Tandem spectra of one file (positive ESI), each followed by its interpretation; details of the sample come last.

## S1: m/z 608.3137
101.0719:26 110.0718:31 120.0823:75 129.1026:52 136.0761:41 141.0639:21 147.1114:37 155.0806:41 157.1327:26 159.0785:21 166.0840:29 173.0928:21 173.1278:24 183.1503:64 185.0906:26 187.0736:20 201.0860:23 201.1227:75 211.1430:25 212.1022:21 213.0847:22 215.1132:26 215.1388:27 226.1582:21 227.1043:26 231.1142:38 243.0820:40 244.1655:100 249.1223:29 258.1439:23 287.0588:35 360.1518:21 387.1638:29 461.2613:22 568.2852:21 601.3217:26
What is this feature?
Low-mass fragments fit 147.1114 C6H15N2O2+, 101.0719 C4H9N2O+. RT 232 s.

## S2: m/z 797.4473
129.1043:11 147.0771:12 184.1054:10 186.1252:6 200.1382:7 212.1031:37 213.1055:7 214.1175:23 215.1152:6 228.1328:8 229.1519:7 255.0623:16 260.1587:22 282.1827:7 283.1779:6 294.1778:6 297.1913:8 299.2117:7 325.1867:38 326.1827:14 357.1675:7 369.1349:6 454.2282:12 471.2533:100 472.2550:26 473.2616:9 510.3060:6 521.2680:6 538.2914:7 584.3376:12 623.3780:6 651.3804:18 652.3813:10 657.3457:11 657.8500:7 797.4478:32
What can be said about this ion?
Best ion formula, uncertain: C35H61N10O11+. Estimated probability 0.75. RT 246 s.
Fragment ions: 147.0771: C5H11N2O3+; 200.1382: C9H18N3O2+; 212.1031: C9H14N3O3+; 797.4478: C35H61N10O11+ precursor

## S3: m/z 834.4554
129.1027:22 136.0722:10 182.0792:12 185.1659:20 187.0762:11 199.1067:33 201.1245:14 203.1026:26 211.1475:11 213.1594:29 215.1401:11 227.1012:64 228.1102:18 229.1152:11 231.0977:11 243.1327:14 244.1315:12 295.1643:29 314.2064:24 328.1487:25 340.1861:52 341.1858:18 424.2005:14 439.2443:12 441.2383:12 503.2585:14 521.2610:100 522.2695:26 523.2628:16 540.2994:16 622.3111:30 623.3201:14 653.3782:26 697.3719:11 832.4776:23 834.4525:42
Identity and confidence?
Best ion formula, uncertain: C40H64N7O12+. Estimated probability 0.65. RT 267 s.
Fragment ions: 136.0722: C3H10N3O3+; 185.1659: C10H21N2O+; 187.0762: C12H11O2+; 199.1067: C9H15N2O3+; 201.1245: C9H17N2O3+; 211.1475: C16H19+; 213.1594: C11H21N2O2+; 215.1401: C10H19N2O3+; 227.1012: C10H15N2O4+; 229.1152: C5H17N4O6+; 341.1858: C20H25N2O3+; 622.3111: C29H44N5O10+; 834.4525: C40H64N7O12+ precursor

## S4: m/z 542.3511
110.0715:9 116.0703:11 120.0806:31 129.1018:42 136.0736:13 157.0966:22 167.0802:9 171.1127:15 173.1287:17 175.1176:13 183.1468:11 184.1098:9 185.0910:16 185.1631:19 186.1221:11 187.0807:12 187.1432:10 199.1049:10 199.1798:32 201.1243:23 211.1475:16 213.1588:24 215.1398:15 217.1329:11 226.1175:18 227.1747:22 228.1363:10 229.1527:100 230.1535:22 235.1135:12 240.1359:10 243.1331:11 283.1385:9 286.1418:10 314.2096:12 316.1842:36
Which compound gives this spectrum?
Low-mass fragments fit 116.0703 C5H10NO2+. RT 265 s.

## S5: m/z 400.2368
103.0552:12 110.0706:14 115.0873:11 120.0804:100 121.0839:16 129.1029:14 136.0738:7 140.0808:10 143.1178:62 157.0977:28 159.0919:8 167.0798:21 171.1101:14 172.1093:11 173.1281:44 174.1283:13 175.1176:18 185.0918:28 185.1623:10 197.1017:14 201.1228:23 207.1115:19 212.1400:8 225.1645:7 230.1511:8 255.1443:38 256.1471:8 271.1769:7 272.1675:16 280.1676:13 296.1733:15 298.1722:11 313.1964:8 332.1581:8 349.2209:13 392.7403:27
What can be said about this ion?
Low-mass fragments fit 115.0873 C5H11N2O+. RT 252 s.

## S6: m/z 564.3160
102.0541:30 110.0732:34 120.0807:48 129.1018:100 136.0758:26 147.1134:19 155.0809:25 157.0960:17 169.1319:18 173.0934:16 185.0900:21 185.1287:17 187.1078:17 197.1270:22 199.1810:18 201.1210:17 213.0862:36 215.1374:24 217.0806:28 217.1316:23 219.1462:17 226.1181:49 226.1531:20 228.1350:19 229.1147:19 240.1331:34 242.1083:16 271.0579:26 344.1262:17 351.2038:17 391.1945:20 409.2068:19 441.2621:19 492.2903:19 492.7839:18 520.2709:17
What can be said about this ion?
Low-mass fragments fit 102.0541 C4H8NO2+. RT 234 s.

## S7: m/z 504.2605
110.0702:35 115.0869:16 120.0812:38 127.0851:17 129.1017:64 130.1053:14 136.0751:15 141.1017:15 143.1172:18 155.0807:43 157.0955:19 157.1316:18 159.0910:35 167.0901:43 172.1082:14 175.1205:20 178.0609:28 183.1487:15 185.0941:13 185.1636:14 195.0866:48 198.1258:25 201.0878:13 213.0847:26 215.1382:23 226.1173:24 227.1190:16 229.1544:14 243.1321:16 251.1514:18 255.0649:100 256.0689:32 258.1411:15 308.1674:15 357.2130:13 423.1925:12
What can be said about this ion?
Low-mass fragments fit 115.0869 C5H11N2O+. RT 261 s.

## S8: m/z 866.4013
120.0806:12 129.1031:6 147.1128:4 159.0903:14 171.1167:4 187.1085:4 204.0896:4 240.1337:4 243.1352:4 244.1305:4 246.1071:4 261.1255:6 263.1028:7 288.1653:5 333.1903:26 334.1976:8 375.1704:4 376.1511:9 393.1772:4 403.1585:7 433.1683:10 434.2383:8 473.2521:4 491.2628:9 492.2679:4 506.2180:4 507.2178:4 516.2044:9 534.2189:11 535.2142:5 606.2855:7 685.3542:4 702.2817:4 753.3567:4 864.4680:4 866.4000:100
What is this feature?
Best ion formula, uncertain: C41H56N9O12+. Estimated probability 0.64. RT 256 s.
Fragment ions: 147.1128: C6H15N2O2+; 159.0903: C10H11N2+; 171.1167: C13H15+; 187.1085: C8H15N2O3+; 240.1337: C11H18N3O3+; 866.4000: C41H56N9O12+ precursor

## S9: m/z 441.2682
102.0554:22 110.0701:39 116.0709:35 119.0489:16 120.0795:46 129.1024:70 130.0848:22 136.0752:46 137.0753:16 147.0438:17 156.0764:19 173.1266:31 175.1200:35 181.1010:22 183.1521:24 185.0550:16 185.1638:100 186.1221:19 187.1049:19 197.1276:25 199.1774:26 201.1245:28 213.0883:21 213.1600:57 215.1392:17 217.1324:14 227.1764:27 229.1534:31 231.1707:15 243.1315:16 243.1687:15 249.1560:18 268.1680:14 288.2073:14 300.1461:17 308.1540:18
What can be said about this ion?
Low-mass fragments fit 116.0709 C5H10NO2+, 102.0554 C4H8NO2+. RT 251 s.

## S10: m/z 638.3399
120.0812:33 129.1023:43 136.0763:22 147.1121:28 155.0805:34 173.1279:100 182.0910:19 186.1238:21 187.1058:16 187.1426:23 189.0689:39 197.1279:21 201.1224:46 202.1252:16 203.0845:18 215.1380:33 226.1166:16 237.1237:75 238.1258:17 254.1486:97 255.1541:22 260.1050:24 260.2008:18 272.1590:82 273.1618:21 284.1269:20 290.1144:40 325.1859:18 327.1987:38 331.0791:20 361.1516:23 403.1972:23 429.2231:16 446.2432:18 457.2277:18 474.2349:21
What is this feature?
Unassigned. RT 260 s.

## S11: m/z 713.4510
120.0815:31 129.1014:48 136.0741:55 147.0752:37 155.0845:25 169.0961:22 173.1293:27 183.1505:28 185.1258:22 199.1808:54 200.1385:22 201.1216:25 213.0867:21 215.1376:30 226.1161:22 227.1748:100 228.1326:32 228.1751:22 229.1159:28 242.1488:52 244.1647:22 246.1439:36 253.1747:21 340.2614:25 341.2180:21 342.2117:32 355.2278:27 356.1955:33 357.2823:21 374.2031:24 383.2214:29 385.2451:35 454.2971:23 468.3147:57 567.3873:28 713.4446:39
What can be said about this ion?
Best ion formula, uncertain: C33H61N8O9+. A better scan would help confirm this. Estimated probability 0.61. RT 261 s.
Fragment ions: 147.0752: C5H11N2O3+; 155.0845: C12H11+; 169.0961: C8H13N2O2+; 173.1293: C8H17N2O2+; 183.1505: C10H19N2O+; 199.1808: C11H23N2O+; 200.1385: C9H18N3O2+; 227.1748: C12H23N2O2+; 228.1326: C10H18N3O3+; 228.1751: C16H22N+; 242.1488: C11H20N3O3+; 244.1647: C11H22N3O3+; 357.2823: C18H37N4O3+; 374.2031: C15H28N5O6+

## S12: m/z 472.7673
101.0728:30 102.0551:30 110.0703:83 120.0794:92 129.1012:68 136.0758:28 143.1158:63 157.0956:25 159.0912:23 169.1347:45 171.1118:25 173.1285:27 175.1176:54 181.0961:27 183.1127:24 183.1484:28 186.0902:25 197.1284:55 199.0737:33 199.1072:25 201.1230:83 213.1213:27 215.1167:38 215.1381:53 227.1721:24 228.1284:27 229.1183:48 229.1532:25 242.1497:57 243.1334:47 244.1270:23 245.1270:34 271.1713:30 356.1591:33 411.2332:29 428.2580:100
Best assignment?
Low-mass fragments fit 169.1347 C9H17N2O+, 102.0551 C4H8NO2+. RT 243 s.

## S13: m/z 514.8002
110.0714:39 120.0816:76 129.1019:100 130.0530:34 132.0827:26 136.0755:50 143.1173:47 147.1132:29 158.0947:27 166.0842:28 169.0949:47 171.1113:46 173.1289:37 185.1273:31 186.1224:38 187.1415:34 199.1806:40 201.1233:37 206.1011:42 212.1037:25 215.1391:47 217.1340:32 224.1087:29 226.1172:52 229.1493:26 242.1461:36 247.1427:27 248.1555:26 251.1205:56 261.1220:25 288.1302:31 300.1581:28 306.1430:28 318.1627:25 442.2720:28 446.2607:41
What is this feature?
Unknown. RT 248 s.

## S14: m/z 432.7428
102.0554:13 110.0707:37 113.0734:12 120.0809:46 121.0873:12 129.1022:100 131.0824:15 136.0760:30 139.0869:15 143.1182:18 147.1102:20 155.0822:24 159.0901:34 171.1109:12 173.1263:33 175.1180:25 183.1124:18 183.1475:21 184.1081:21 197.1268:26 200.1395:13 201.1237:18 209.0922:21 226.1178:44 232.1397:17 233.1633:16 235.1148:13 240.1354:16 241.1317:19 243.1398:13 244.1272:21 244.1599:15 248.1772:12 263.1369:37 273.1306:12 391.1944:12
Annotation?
Low-mass fragments fit 102.0554 C4H8NO2+. RT 251 s.

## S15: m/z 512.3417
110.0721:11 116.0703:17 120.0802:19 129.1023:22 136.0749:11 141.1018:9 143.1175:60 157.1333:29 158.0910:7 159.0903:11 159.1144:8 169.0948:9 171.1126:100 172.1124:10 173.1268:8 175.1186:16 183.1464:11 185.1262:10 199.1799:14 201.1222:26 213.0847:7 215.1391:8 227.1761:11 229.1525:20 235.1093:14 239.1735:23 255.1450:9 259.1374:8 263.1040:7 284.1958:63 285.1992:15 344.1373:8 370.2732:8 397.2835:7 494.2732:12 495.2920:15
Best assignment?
C25H46N5O6+; most likely C25H45N5O6 as [M+H]+. No structure assigned. Estimated probability 0.85. RT 259 s.
Fragment ions: 116.0703: C5H10NO2+; 136.0749: C8H10NO+; 141.1018: C7H13N2O+; 143.1175: C7H15N2O+; 157.1333: C8H17N2O+; 158.0910: C6H12N3O2+; 159.0903: C10H11N2+; 171.1126: C8H15N2O2+; 172.1124: C12H14N+; 175.1186: C6H15N4O2+; 199.1799: C11H23N2O+; 201.1222: C9H17N2O3+; 215.1391: C10H19N2O3+; 227.1761: C12H23N2O2+; 255.1450: C11H19N4O3+; 259.1374: C10H19N4O4+; 284.1958: C14H26N3O3+

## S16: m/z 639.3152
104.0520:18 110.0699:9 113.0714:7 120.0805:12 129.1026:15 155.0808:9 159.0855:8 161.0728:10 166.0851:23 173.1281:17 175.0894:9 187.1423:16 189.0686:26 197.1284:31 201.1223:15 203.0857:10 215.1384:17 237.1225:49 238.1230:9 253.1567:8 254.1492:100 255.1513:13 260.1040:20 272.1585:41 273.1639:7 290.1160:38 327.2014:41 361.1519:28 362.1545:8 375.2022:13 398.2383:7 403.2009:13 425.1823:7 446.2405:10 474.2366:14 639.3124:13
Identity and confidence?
C29H47N6O8S+; most likely C29H46N6O8S as [M+H]+. No structure assigned. Class: Carboxylic acids and derivatives. Estimated probability 0.87. RT 262 s.
Fragment ions: 104.0520: C4H10NS+; 110.0699: C5H8N3+; 113.0714: C5H9N2O+; 155.0808: C7H11N2O2+; 166.0851: C9H12NO2+; 173.1281: C8H17N2O2+; 175.0894: C7H15N2OS+; 197.1284: C10H17N2O2+; 201.1223: C9H17N2O3+; 215.1384: C10H19N2O3+; 237.1225: C12H17N2O3+; 254.1492: C12H20N3O3+; 639.3124: C29H47N6O8S+ precursor

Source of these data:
Sample origin: Mus musculus
Acquired on: maXis
Preparation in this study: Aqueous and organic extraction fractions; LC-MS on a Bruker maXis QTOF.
Extract: aqueous
Project: Mouse dataset
